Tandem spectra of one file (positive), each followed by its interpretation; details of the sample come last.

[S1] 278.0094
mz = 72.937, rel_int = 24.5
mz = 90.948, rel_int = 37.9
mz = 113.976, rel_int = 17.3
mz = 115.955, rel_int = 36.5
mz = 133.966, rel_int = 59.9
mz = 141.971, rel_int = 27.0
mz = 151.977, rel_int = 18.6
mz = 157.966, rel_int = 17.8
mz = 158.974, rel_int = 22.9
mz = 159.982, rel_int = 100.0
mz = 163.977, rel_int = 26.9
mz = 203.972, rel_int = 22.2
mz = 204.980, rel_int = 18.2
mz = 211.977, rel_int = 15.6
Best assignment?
Reads as inorganic or metal-containing ion. Elutes at 1.6 min.

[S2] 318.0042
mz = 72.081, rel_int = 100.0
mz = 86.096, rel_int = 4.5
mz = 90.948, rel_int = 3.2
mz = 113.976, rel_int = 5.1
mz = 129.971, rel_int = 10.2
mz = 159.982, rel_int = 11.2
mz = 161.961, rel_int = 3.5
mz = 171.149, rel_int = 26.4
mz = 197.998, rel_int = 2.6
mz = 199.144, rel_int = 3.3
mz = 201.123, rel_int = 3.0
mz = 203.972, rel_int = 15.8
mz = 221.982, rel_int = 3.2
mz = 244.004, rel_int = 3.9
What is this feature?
By mass alone: 72.081 C4H10N+. No formula scored well. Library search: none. Elutes at 1.6 min.

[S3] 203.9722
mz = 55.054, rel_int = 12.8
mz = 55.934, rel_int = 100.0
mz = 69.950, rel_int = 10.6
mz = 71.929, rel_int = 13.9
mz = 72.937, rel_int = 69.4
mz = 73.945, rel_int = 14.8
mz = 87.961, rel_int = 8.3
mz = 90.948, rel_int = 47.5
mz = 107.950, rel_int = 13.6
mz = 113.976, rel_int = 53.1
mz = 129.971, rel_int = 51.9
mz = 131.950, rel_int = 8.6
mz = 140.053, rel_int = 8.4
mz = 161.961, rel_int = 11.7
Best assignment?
Reads as inorganic or metal-containing ion. Elutes at 1.6 min.

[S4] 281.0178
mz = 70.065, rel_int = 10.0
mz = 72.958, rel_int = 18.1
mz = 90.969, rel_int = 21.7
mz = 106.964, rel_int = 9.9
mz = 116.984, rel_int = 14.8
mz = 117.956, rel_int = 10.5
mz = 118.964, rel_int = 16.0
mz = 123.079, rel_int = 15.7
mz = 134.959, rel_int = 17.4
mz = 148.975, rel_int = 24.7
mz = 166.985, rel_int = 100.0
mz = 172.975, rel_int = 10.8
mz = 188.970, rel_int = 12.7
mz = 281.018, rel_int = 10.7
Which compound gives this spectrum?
Reads as inorganic or metal-containing ion. Elutes at 1.6 min.

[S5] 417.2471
mz = 70.065, rel_int = 100.0, assignment = C4H8N+
mz = 71.049, rel_int = 8.9, assignment = C4H7O+
mz = 72.081, rel_int = 11.6, assignment = C4H10N+
mz = 112.087, rel_int = 29.2, assignment = C5H10N3+
mz = 127.087, rel_int = 11.0, assignment = C6H11N2O+
mz = 140.082, rel_int = 15.7, assignment = C6H10N3O+
mz = 157.109, rel_int = 19.4, assignment = C6H13N4O+
mz = 175.119, rel_int = 16.6, assignment = C6H15N4O2+
mz = 199.108, rel_int = 15.3, assignment = C9H15N2O3+
mz = 241.130, rel_int = 37.7, assignment = C10H17N4O3+
mz = 286.152, rel_int = 9.8
mz = 287.137, rel_int = 24.2
mz = 304.164, rel_int = 41.8
mz = 417.248, rel_int = 43.1, assignment = precursor
What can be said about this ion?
Tentatively Arg-Glu-Ile, CCC(C)C(NC(=O)C(CCC(=O)O)NC(=O)C(N)CCCN=C(N)N)C(=O)O or a related isomer (C17H32N6O6, [M+H]+). Elutes at 1.6 min.
Candidates for C17H32N6O6 [M+H]+, with the chance of each: Arg-Glu-Ile, CCC(C)C(NC(=O)C(CCC(=O)O)NC(=O)C(N)CCCN=C(N)N)C(=O)O, p=0.17 | Arg-Glu-Leu, CC(C)CC(NC(=O)C(CCC(=O)O)NC(=O)C(N)CCCN=C(N)N)C(=O)O, p=0.11 | other, p=0.72

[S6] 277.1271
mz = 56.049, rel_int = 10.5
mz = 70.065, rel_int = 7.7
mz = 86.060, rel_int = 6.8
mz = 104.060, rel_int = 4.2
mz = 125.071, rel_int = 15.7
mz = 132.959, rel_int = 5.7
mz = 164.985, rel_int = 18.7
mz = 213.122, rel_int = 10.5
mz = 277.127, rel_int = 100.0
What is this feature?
By mass alone: 125.071 C6H9N2O+, 86.060 C4H8NO+, 70.065 C4H8N+, 56.049 C3H6N+. Possible markers: 70.065 (proline immonium). No formula scored well. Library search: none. Elutes at 1.6 min.

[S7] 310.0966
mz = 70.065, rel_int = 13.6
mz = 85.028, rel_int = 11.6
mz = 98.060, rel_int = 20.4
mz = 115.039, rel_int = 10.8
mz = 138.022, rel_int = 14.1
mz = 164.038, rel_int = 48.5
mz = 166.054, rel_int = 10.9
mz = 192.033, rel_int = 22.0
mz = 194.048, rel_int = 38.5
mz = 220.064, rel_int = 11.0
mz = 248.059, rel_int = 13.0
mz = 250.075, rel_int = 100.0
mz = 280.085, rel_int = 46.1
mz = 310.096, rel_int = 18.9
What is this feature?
Neutral losses: CH2O to 280.085, C2H4O2 to 250.075, C6H10O4 to 164.038. Formula candidates: C11H20NO7S+ (96% of fragment height). The first would be C11H19NO7S as [M+H]+. If C11H20NO7S+: fragment formulas: 280.085 C10H18NO6S+, 250.075 C9H16NO5S+, 248.059 C9H14NO5S+, 220.064 C8H14NO4S+, 194.048 C6H12NO4S+, 192.033 C6H10NO4S+, 166.054 C5H12NO3S+, 164.038 C5H10NO3S+, 138.022 C3H8NO3S+, 115.039 C5H7O3+, 98.060 C5H8NO+, 85.028 C4H5O2+, 70.065 C4H8N+. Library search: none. Elutes at 1.7 min.

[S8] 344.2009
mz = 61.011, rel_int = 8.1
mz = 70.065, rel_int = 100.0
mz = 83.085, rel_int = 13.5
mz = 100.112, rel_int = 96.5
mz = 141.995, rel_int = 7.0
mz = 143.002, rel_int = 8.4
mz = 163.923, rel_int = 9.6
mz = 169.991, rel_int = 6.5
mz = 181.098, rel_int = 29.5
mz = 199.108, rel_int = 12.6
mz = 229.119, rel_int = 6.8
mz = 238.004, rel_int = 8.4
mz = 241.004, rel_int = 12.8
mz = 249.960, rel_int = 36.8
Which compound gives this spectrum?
By mass alone: 100.112 C6H14N+, 83.085 C6H11+, 70.065 C4H8N+. Possible markers: 70.065 (proline immonium). No formula scored well. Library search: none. Elutes at 1.7 min.

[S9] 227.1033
mz = 70.066, rel_int = 100.0, assignment = C4H8N+
mz = 75.027, rel_int = 1.9
mz = 84.045, rel_int = 17.0, assignment = C4H6NO+
mz = 85.011, rel_int = 5.3
mz = 87.027, rel_int = 1.8
mz = 98.061, rel_int = 1.2
mz = 102.038, rel_int = 1.5
mz = 115.022, rel_int = 1.8
mz = 125.072, rel_int = 75.2, assignment = C6H9N2O+
mz = 136.077, rel_int = 7.2, assignment = C8H10NO+ loss of C2H5NO3
mz = 151.088, rel_int = 1.8
mz = 181.099, rel_int = 2.6
mz = 182.065, rel_int = 2.9
mz = 199.092, rel_int = 2.2
What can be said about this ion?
Tentatively Cyclo(Pro-Glu), O=C(O)CCC1NC(=O)C2CCCN2C1=O or a related isomer (C10H14N2O4, [M+H]+). Likely class: Carboxylic acids and derivatives. This scan alone may not settle the call. Elutes at 1.7 min.
Candidates for C10H14N2O4 [M+H]+, with the chance of each: Cyclo(Pro-Glu), O=C(O)CCC1NC(=O)C2CCCN2C1=O, p=0.58 | other, p=0.42

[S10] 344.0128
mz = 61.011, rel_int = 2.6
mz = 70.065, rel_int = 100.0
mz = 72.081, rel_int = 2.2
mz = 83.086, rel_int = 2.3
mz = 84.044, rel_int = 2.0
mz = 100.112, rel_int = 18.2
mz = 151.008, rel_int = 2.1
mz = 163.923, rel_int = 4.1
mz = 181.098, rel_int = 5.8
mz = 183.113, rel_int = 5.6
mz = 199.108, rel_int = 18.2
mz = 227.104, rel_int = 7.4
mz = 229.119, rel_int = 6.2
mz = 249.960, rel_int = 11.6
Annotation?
By mass alone: 100.112 C6H14N+, 70.065 C4H8N+. Possible markers: 70.065 (proline immonium). No formula scored well. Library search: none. Elutes at 1.7 min.

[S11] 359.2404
mz = 70.065, rel_int = 33.5, assignment = C4H8N+
mz = 84.081, rel_int = 21.0, assignment = C5H10N+
mz = 86.096, rel_int = 15.1, assignment = C5H12N+
mz = 114.066, rel_int = 8.7, assignment = C4H8N3O+
mz = 115.087, rel_int = 18.4, assignment = C5H11N2O+
mz = 126.091, rel_int = 27.6, assignment = C7H12NO+
mz = 129.102, rel_int = 11.4, assignment = C6H13N2O+
mz = 158.093, rel_int = 10.4, assignment = C6H12N3O2+
mz = 175.120, rel_int = 16.2, assignment = C6H15N4O2+
mz = 211.120, rel_int = 35.7, assignment = C9H15N4O2+
mz = 246.157, rel_int = 100.0, assignment = C9H20N5O3+
mz = 255.135, rel_int = 11.0, assignment = C12H19N2O4+
mz = 271.178, rel_int = 9.9
mz = 359.243, rel_int = 20.2, assignment = precursor
Annotation?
Best ion formula, uncertain: C15H31N6O4+. Elutes at 1.7 min.

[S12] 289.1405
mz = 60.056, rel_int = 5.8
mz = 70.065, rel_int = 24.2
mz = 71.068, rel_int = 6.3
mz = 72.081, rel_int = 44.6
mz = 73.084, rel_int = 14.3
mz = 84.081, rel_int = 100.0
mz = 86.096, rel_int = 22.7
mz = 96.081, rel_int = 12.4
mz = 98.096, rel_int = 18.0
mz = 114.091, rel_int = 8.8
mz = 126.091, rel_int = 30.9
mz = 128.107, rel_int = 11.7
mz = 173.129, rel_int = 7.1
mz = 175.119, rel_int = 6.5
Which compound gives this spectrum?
By mass alone: 128.107 C7H14NO+, 126.091 C7H12NO+, 114.091 C6H12NO+, 98.096 C6H12N+, 96.081 C6H10N+, 86.096 C5H12N+, 84.081 C5H10N+, 72.081 C4H10N+, 70.065 C4H8N+. Possible markers: 86.096 (leucine or isoleucine immonium), 84.081 (lysine or pipecolate immonium), 70.065 (proline immonium). Formula candidates: C12H21N2O6+ (75% of fragment height). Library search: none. Elutes at 1.7 min.

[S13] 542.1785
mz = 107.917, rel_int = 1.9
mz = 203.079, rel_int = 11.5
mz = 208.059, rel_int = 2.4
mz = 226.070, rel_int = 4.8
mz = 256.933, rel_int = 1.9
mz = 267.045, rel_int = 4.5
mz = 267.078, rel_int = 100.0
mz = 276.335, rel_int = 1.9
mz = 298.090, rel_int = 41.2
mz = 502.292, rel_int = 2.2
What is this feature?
Formula candidates: C29H29NNaO8+ (82% of fragment height). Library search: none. Elutes at 1.7 min.

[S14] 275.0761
mz = 57.033, rel_int = 1.5
mz = 70.065, rel_int = 1.0
mz = 81.033, rel_int = 2.2
mz = 84.044, rel_int = 8.0, assignment = C4H6NO+
mz = 84.081, rel_int = 10.2, assignment = C5H10N+
mz = 107.049, rel_int = 24.7, assignment = C7H7O+
mz = 119.049, rel_int = 1.7
mz = 126.091, rel_int = 4.9, assignment = C7H12NO+
mz = 136.076, rel_int = 17.8, assignment = C8H10NO+
mz = 142.086, rel_int = 1.2
mz = 159.028, rel_int = 100.0, assignment = C5H4N4NaO+
mz = 275.078, rel_int = 1.5, assignment = precursor
Best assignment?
[M+Na]+ of C10H12N4O4; best candidate, uncertain: Deoxyinosine, O=c1[nH]cnc2c1ncn2C1CC(O)C(CO)O1. Elutes at 1.7 min.
Candidates for C10H12N4O4 [M+Na]+, with the chance of each: Deoxyinosine, O=c1[nH]cnc2c1ncn2C1CC(O)C(CO)O1, p=0.53 | other, p=0.47

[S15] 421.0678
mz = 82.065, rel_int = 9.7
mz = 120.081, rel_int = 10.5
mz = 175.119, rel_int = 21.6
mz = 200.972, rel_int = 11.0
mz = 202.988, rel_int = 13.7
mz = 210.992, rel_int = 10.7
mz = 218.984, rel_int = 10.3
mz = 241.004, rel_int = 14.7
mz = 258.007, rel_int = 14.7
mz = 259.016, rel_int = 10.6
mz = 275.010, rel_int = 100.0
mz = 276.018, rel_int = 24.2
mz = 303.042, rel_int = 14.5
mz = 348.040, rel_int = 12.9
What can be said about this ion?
Neutral losses: C6H10O4 to 275.010, C6H12O6 to 241.004. By mass alone: 120.081 C8H10N+, 82.065 C5H8N+. Formula candidates: C13H19N4O8P2+ (96% of fragment height). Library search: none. Elutes at 1.7 min.

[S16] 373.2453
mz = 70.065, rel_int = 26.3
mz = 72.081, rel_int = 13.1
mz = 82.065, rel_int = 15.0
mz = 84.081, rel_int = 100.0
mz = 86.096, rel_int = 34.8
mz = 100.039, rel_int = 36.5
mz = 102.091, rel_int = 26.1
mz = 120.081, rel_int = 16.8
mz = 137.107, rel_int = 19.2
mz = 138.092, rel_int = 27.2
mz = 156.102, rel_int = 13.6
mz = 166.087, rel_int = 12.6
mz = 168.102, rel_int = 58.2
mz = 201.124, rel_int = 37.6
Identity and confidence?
Formula candidates: C17H33N4O5+ (97% of fragment height). The first would be C17H32N4O5 as [M+H]+. If C17H33N4O5+: fragment formulas: 201.124 C9H17N2O3+, 168.102 C9H14NO2+, 166.087 C9H12NO2+, 156.102 C8H14NO2+, 138.092 C8H12NO+, 137.107 C8H13N2+, 120.081 C8H10N+, 102.091 C5H12NO+, 100.039 C4H6NO2+, 86.096 C5H12N+, 84.081 C5H10N+, 82.065 C5H8N+, 72.081 C4H10N+, 70.065 C4H8N+. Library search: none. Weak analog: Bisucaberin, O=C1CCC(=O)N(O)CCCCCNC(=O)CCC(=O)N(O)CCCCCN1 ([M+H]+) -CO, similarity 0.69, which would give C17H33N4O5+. Elutes at 1.8 min.

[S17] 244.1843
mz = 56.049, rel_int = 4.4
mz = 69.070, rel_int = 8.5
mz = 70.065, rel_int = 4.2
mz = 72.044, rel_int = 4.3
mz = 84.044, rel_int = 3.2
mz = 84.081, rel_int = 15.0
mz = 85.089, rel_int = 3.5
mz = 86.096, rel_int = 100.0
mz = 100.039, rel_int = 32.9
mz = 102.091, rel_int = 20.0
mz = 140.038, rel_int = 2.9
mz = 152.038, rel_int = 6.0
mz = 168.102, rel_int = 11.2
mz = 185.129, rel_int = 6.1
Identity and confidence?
By mass alone: 86.096 C5H12N+, 84.081 C5H10N+, 69.070 C5H9+. Possible markers: 86.096 (leucine or isoleucine immonium). No formula scored well. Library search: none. Elutes at 1.8 min.

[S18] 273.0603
mz = 69.950, rel_int = 7.8
mz = 70.065, rel_int = 35.5, assignment = C4H8N+
mz = 71.068, rel_int = 14.9
mz = 72.081, rel_int = 3.8
mz = 84.045, rel_int = 4.6, assignment = C4H6NO+
mz = 84.081, rel_int = 6.2
mz = 87.960, rel_int = 4.9
mz = 123.079, rel_int = 16.4, assignment = C6H9N3+•
mz = 127.087, rel_int = 6.2
mz = 127.992, rel_int = 5.3
mz = 128.090, rel_int = 7.6
mz = 131.951, rel_int = 6.3
mz = 159.028, rel_int = 100.0, assignment = C5H4N4NaO+
mz = 273.060, rel_int = 5.5, assignment = precursor
Best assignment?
Likely formula C10H10N4O4 ([M+Na]+, ion C10H10N4NaO4+). Elutes at 1.8 min.
Candidates for C10H10N4O4 [M+Na]+, with the chance of each: O=c1[nH]cnc2c1ncn2C1OC(CO)C2OC21, p=0.09 | O=c1[nH]cnc2c1ncn2C1OC(CO)=CC1O, p=0.03 | other, p=0.88

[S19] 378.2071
mz = 72.081, rel_int = 28.5, assignment = C4H10N+
mz = 73.084, rel_int = 7.9
mz = 74.024, rel_int = 28.4, assignment = C2H4NO2+
mz = 75.026, rel_int = 21.2, assignment = C3H7S+
mz = 86.096, rel_int = 67.0, assignment = C5H12N+
mz = 87.100, rel_int = 24.9
mz = 149.027, rel_int = 14.4, assignment = C5H9O3S+
mz = 161.039, rel_int = 9.9
mz = 166.054, rel_int = 100.0, assignment = C5H12NO3S+
mz = 167.057, rel_int = 45.0
mz = 185.165, rel_int = 15.9, assignment = C10H21N2O+
mz = 186.169, rel_int = 24.6
mz = 202.127, rel_int = 5.6, assignment = C10H20NOS+
mz = 266.126, rel_int = 19.4
Annotation?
Likely formula C16H31N3O5S ([M+H]+, ion C16H32N3O5S+). Elutes at 1.8 min.
Candidates for C16H31N3O5S [M+H]+, with the chance of each: CC(C)CC(N)C(=O)NC(C(=O)NC(CCS(C)=O)C(=O)O)C(C)C (in silico), p=0.12 | CCC(C)C(N)C(=O)NC(C(=O)NC(CCS(C)=O)C(=O)O)C(C)C (in silico), p=0.07 | other, p=0.81

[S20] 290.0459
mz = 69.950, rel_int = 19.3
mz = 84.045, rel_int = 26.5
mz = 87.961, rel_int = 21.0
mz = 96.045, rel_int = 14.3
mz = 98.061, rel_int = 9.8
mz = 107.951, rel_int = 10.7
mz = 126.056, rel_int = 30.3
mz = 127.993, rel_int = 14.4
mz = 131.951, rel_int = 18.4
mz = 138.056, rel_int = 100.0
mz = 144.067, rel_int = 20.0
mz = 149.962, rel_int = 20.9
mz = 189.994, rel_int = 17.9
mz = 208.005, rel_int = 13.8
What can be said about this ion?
Neutral losses: C6H10O5 to 127.993. By mass alone: 98.061 C5H8NO+, 96.045 C5H6NO+, 84.045 C4H6NO+. Possible markers: 84.045 (glutamate or glutamine fragment). No formula scored well. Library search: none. Elutes at 1.8 min.

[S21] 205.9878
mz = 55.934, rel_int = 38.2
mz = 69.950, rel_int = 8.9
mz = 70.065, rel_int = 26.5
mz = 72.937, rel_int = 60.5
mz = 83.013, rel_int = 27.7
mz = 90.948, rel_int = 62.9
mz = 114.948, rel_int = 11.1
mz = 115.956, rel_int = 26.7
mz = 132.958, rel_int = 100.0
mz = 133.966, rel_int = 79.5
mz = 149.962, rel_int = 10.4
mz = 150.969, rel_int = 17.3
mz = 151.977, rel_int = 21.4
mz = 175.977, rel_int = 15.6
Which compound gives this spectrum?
Reads as inorganic or metal-containing ion. Elutes at 1.8 min.

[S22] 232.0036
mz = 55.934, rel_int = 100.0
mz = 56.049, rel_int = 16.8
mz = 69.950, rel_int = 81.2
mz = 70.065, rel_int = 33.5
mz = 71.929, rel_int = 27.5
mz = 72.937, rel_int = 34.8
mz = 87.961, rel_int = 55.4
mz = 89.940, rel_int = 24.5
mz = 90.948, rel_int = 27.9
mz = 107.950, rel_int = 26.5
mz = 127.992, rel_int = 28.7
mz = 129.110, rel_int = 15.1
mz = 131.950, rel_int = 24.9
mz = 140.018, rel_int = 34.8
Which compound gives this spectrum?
Neutral losses: C6H10O5 to 69.950. No formula scored well. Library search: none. Elutes at 1.8 min.

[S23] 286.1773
mz = 70.065, rel_int = 100.0, assignment = C4H8N+
mz = 72.081, rel_int = 2.7
mz = 98.060, rel_int = 1.1
mz = 138.022, rel_int = 2.0
mz = 141.102, rel_int = 14.1, assignment = C7H13N2O+
mz = 169.097, rel_int = 2.9
mz = 169.134, rel_int = 1.3
mz = 215.139, rel_int = 22.0, assignment = C10H19N2O3+ loss of C3H5NO
What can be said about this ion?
Tentatively Ala-Pro-Val, CC(N)C(=O)N1CCCC1C(=O)NC(C(=O)O)C(C)C or a related isomer (C13H23N3O4, [M+H]+). Likely class: Carboxylic acids and derivatives. Elutes at 1.8 min.
Candidates for C13H23N3O4 [M+H]+, with the chance of each: Ala-Pro-Val, CC(N)C(=O)N1CCCC1C(=O)NC(C(=O)O)C(C)C, p=0.66 | other, p=0.34

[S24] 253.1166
mz = 67.054, rel_int = 3.5
mz = 70.065, rel_int = 11.6, assignment = C4H8N+
mz = 81.070, rel_int = 3.5
mz = 84.080, rel_int = 3.5
mz = 116.965, rel_int = 3.5
mz = 136.062, rel_int = 7.8
mz = 136.076, rel_int = 10.4, assignment = C8H10NO+
mz = 137.065, rel_int = 8.2
mz = 162.077, rel_int = 5.7
mz = 163.081, rel_int = 18.3
mz = 165.100, rel_int = 100.0, assignment = C7H14N2NaO+ loss of C3H4O3
mz = 189.060, rel_int = 4.4
mz = 193.055, rel_int = 5.2
mz = 253.116, rel_int = 3.7, assignment = precursor
Identity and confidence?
Best ion formula, uncertain: C10H18N2NaO4+. Elutes at 1.8 min.

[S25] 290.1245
mz = 84.044, rel_int = 31.9, assignment = C4H6NO+
mz = 84.081, rel_int = 11.5, assignment = C5H10N+
mz = 86.096, rel_int = 24.6, assignment = C5H12N+
mz = 90.948, rel_int = 7.0
mz = 96.044, rel_int = 14.1, assignment = C5H6NO+
mz = 98.060, rel_int = 8.1, assignment = C5H8NO+
mz = 126.055, rel_int = 24.5, assignment = C6H8NO2+
mz = 131.987, rel_int = 16.7
mz = 138.055, rel_int = 100.0, assignment = C7H8NO2+
mz = 143.118, rel_int = 12.8
mz = 143.987, rel_int = 23.3
mz = 144.066, rel_int = 22.5, assignment = C6H10NO3+
mz = 146.975, rel_int = 8.7
mz = 149.961, rel_int = 8.9
Which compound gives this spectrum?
Likely formula C12H19NO7 ([M+H]+, ion C12H20NO7+). Likely class: Organooxygen compounds. Elutes at 1.8 min.
Candidates for C12H19NO7 [M+H]+, with the chance of each: C=C(C)C(=O)OC1OC(CO)C(O)C(O)C1NC(C)=O, p=0.05 | C=C(C)C(=O)OCC1OC(O)C(NC(C)=O)C(O)C1O, p=0.05 | other, p=0.90

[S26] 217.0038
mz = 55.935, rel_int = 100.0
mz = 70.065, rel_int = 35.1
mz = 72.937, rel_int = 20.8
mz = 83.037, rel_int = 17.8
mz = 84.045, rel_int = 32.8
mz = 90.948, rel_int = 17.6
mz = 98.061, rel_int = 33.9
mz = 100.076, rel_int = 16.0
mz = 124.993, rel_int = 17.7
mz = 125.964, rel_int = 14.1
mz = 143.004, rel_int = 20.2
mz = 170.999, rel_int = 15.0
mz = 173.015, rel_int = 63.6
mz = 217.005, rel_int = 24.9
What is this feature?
Neutral losses: CO2 to 173.015, CH2O2 to 170.999, C2H2O3 to 143.004. No formula scored well. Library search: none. Elutes at 1.8 min.

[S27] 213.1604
mz = 55.935, rel_int = 40.3
mz = 69.070, rel_int = 10.5, assignment = C5H9+
mz = 70.065, rel_int = 27.3, assignment = C4H8N+
mz = 72.081, rel_int = 42.4, assignment = C4H10N+
mz = 72.937, rel_int = 11.5
mz = 84.081, rel_int = 12.9, assignment = C5H10N+
mz = 86.097, rel_int = 100.0, assignment = C5H12N+
mz = 90.948, rel_int = 13.5
mz = 131.988, rel_int = 22.1
mz = 143.988, rel_int = 7.9
mz = 146.975, rel_int = 9.5
mz = 164.986, rel_int = 16.1
mz = 172.007, rel_int = 12.3
mz = 190.018, rel_int = 8.1
What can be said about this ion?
Best ion formula, uncertain: C11H21N2O2+. Elutes at 1.8 min.

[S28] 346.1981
mz = 69.070, rel_int = 5.5, assignment = C5H9+
mz = 70.065, rel_int = 1.6
mz = 72.081, rel_int = 50.0, assignment = C4H10N+
mz = 80.891, rel_int = 1.6
mz = 84.081, rel_int = 2.3
mz = 86.096, rel_int = 100.0, assignment = C5H12N+
mz = 116.071, rel_int = 3.9
mz = 129.103, rel_int = 2.5
mz = 134.045, rel_int = 1.7
mz = 181.825, rel_int = 1.5
mz = 183.074, rel_int = 2.4
mz = 185.165, rel_int = 33.5, assignment = C10H21N2O+
mz = 213.161, rel_int = 5.2, assignment = C11H21N2O2+
mz = 233.114, rel_int = 4.6, assignment = C9H17N2O5+
What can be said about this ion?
Tentatively Leu-Asp-Val, CC(C)CC(N)C(=O)NC(CC(=O)O)C(=O)NC(C(=O)O)C(C)C or a related isomer (C15H27N3O6, [M+H]+). Likely class: Polypeptides. Elutes at 1.8 min.

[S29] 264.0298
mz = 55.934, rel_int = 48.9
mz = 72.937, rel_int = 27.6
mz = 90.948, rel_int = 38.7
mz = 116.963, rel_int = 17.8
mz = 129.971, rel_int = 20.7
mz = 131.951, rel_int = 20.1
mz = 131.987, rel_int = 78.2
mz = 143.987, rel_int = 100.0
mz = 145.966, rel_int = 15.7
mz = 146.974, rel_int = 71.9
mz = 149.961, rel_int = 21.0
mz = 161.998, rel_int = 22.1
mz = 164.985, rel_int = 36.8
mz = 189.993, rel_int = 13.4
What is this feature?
Reads as inorganic or metal-containing ion. Elutes at 1.9 min.

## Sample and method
Source: Streptomyces coelicolor
MS platform: Orbitrap ID-X
Run details: method: Orbitrap ID-X LC-MS/MS; extract: butanol
Study: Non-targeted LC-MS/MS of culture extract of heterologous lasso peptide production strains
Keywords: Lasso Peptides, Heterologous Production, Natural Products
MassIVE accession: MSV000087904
